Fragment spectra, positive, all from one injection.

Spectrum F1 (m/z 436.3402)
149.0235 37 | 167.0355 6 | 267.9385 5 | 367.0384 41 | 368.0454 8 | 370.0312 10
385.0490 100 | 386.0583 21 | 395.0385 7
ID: Ion C26H46NO4+, likely [M+NH4]+ of C26H42O4; structure open. Much of the strong signal is not assigned to this ion. Retention 3.2 min.

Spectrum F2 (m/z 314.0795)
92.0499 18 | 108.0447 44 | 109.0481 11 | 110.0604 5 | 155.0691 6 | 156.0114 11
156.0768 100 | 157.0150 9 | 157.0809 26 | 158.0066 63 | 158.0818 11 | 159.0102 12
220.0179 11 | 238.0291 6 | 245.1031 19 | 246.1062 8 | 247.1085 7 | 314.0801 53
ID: Low-mass fragments fit 156.0768 C6H10N3O2+, 108.0447 C6H6NO+, 92.0499 C6H6N+. Retention 3.2 min.

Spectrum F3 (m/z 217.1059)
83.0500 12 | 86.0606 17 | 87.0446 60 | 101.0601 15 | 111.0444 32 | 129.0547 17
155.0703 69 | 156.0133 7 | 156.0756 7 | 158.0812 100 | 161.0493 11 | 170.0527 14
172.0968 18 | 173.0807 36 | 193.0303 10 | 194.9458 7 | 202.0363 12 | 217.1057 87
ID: Ion formula probably C9H14N4NaO+. This spectrum alone may not be enough to confirm it. Retention 3.2 min.

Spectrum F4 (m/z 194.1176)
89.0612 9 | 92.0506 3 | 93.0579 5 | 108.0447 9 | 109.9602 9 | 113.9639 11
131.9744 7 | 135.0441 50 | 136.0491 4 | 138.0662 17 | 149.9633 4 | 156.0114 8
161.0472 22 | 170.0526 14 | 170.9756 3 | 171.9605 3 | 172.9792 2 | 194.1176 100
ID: Composition C11H16NO2+; not identified further. A better scan would help confirm this. Retention 3.2 min.

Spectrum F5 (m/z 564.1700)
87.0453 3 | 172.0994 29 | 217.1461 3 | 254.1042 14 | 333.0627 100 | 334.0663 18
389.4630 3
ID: Composition C26H30NO13+; not identified further. A better scan would help confirm this. Retention 3.2 min.

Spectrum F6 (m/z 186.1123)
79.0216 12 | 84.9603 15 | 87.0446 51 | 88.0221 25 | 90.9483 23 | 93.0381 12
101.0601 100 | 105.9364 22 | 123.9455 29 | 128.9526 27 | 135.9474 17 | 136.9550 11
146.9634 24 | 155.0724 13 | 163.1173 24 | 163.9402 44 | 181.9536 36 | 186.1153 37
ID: Ion formula probably C9H16NO3+. Much of the strong signal is not assigned to this ion. Retention 3.2 min.

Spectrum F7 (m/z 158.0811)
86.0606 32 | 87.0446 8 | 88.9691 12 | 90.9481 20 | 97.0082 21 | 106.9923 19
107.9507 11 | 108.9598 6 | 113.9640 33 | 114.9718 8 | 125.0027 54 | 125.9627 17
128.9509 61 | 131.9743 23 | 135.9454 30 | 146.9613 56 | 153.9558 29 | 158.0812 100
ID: Composition C7H12NO3+; not identified further. Another ion of the same compound would help confirm this. Much of the strong signal is not assigned to this ion. Retention 3.2 min.

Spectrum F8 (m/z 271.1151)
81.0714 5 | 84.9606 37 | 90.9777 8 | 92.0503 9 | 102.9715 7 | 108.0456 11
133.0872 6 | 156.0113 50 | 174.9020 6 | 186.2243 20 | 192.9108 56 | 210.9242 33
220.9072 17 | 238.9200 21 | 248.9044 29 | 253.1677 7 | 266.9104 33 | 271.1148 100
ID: Reads as inorganic or metal-containing ion. A better scan would help confirm this. Estimated probability 0.78. Retention 3.3 min.

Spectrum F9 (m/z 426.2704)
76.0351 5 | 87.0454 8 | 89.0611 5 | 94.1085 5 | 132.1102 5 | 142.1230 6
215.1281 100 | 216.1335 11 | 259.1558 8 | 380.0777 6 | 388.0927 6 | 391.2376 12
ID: Ion C19H40NO9+, likely [M+NH4]+ of C19H36O9; structure open. A better scan would help confirm this. Estimated probability 0.78. Retention 3.3 min.
Peak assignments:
215.1281 C11H19O4+
Possible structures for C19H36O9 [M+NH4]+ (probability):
O=C(O)CCCCCCCC(=O)OCCOCCOCCOCCOCCO (in silico), p=0.11
none of these, p=0.89

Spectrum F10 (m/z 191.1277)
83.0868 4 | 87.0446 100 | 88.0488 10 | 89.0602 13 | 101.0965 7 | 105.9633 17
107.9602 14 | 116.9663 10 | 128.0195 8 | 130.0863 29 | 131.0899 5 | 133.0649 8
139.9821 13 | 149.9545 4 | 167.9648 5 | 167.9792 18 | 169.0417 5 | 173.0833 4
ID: Ion C9H19O4+, likely [M+H]+ of C9H18O4; structure open. Estimated probability 0.89. Retention 3.4 min.
Peak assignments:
87.0446 C4H7O2+
89.0602 C4H9O2+
101.0965 C6H13O+ (C3H6O3 lost)

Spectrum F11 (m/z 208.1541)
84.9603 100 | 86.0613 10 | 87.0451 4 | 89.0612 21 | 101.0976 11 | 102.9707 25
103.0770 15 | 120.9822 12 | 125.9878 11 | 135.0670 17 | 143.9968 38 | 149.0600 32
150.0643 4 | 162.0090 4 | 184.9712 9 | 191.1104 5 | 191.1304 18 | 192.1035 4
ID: Ion formula probably C9H22NO4+. Another ion of the same compound would help confirm this. Much of the strong signal is not assigned to this ion. Retention 3.4 min.

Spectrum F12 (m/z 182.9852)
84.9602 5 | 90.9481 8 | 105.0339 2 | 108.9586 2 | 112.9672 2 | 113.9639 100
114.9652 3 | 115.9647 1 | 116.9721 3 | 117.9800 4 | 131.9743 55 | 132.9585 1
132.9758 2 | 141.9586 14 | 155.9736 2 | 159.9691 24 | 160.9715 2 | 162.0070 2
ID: Reads as inorganic or metal-containing ion. Estimated probability 0.80. Retention 3.4 min.

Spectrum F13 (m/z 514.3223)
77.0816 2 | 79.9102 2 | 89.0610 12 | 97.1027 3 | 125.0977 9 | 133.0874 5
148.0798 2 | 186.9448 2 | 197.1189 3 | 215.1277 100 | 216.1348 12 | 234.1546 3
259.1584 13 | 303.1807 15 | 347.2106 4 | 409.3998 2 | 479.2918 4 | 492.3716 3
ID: Ion C23H48NO11+, likely [M+NH4]+ of C23H44O11; structure open. A better scan would help confirm this. Estimated probability 0.75. Retention 3.4 min.
Peak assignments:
215.1277 C11H19O4+
259.1584 C16H21NO2+•

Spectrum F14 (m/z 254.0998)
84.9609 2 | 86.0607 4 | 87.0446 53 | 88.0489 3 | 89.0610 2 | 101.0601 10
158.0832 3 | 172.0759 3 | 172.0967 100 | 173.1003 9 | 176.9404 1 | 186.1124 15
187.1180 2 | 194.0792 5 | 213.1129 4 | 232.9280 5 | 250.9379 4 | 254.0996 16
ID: [M+Na]+ of C10H17NO5; best candidate, uncertain: 2-[acetyl(2-acetyloxyethyl)amino]ethyl acetate, CC(=O)OCCN(CCOC(C)=O)C(C)=O. Class: Carboxylic acids and derivatives. Estimated probability 0.64. Retention 3.4 min.
Peak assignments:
87.0446 C4H7O2+
101.0601 C5H9O2+
172.0967 C8H14NO3+ (C2H3NaO2 lost)
186.1124 C9H16NO3+ (CHNaO2 lost)
194.0792 C8H13NNaO3+ (C2H4O2 lost)
254.0996 C10H17NNaO5+ precursor
Possible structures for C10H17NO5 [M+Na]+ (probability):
2-[acetyl(2-acetyloxyethyl)amino]ethyl acetate, CC(=O)OCCN(CCOC(C)=O)C(C)=O, p=0.64
none of these, p=0.36

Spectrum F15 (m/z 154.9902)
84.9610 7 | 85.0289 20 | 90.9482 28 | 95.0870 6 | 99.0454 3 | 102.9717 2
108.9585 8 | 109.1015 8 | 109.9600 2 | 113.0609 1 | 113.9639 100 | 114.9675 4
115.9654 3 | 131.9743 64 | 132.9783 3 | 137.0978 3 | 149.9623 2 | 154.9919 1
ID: Reads as iron adduct ion (FeC4H7N2O+). Estimated probability 0.92. Retention 3.5 min.

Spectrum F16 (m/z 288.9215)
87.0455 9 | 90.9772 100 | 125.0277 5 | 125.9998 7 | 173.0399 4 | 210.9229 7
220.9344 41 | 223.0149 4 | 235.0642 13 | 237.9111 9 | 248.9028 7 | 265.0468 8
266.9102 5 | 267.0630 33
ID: Reads as inorganic or metal-containing ion. Estimated probability 0.80. Retention 3.5 min.

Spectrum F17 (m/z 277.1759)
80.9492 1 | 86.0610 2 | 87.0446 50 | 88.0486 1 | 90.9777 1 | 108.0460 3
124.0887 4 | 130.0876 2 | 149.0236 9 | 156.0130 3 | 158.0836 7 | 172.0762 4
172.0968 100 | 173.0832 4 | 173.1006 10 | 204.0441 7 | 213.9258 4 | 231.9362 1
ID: Ion formula probably C12H25N2O5+. Estimated probability 0.90. Retention 3.5 min.
Peak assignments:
87.0446 C4H7O2+
149.0236 C8H5O3+
172.0968 C8H14NO3+

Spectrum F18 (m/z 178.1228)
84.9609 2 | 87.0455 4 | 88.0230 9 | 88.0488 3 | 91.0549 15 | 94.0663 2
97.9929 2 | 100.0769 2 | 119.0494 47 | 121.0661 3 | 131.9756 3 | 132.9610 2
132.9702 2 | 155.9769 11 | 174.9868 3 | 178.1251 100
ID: Mass differences fit C3H9N to 119.0494. Low-mass fragments fit 91.0549 C7H7+. Possible markers: 91.0549 (benzyl or tropylium). Formula candidates: C11H16NO+ (score 0.20, explains 31%). Retention 3.6 min.

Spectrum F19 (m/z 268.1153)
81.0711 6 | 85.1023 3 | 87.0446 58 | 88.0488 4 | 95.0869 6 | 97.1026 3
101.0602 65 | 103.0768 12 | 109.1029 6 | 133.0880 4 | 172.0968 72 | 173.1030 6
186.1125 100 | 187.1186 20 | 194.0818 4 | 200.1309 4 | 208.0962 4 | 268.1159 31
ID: Ion C11H19NNaO5+, likely [M+Na]+ of C11H19NO5; structure open. Class: Carboxylic acids and derivatives. Another ion of the same compound would help confirm this. Estimated probability 0.85. Retention 3.6 min.
Peak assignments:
81.0711 C6H9+
87.0446 C4H7O2+
101.0602 C5H9O2+
172.0968 C8H14NO3+ (C3H5NaO2 lost)
186.1125 C9H16NO3+ (C2H3NaO2 lost)
268.1159 C11H19NNaO5+ precursor

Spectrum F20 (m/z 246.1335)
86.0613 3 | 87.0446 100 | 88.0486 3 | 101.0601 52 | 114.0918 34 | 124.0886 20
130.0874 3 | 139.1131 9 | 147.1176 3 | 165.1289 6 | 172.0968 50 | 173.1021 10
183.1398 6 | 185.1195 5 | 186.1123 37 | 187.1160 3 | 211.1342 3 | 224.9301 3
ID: Ion C11H20NO5+, likely [M+H]+ of C11H19NO5; structure open. Estimated probability 0.90. Retention 3.6 min.
Peak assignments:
87.0446 C4H7O2+
101.0601 C5H9O2+
114.0918 C6H12NO+
139.1131 C9H15O+
172.0968 C8H14NO3+ (C3H6O2 lost)
186.1123 C9H16NO3+ (C2H4O2 lost)
Possible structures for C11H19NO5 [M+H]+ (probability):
CCC(=O)OCCN(CCOC(C)=O)C(C)=O (in silico), p=0.14
CCC(=O)N(CCOC(C)=O)CCOC(C)=O (in silico), p=0.05
none of these, p=0.81

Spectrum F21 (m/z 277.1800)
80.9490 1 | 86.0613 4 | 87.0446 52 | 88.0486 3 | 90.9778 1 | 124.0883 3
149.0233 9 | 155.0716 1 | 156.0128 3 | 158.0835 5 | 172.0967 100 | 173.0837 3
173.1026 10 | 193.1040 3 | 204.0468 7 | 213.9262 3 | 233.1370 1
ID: Ion formula probably C17H25O3+. A better scan would help confirm this. Much of the strong signal is not assigned to this ion. Retention 3.6 min.

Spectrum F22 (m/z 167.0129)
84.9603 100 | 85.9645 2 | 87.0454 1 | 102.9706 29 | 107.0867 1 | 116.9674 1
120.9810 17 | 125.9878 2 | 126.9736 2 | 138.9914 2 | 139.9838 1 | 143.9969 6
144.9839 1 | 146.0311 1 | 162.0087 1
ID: Reads as inorganic or metal-containing ion. Estimated probability 0.80. Retention 3.6 min.

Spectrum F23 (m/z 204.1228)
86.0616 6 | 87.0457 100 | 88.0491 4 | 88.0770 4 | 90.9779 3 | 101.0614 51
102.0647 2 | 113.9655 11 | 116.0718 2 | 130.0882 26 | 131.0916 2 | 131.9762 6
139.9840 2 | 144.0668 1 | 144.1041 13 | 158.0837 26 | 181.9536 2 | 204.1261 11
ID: Composition C9H18NO4+; not identified further. A better scan would help confirm this. Much of the strong signal is not assigned to this ion. Retention 3.7 min.

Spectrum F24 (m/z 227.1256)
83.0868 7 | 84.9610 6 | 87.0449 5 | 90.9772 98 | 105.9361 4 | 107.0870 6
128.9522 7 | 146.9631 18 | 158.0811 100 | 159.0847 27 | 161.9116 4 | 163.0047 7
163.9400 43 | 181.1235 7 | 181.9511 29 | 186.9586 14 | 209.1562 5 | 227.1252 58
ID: Ion formula probably C10H20NaO4+. This spectrum alone may not be enough to confirm it. Much of the strong signal is not assigned to this ion. Retention 3.7 min.

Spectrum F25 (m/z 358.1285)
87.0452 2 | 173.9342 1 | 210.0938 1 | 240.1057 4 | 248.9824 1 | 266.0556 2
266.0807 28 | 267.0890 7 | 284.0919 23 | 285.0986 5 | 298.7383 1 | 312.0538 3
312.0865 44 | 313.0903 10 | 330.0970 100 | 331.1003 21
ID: Ion C19H20NO6+, likely [M+H]+ of C19H19NO6; structure open. Retention 3.7 min.

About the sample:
MS platform: Q-Exactive
Run type: pooled QC
Method: Q-Exactive LC-MS/MS
Study: 3D-Maize I
Tags: Maize, Metabolomics, LC-MS/MS
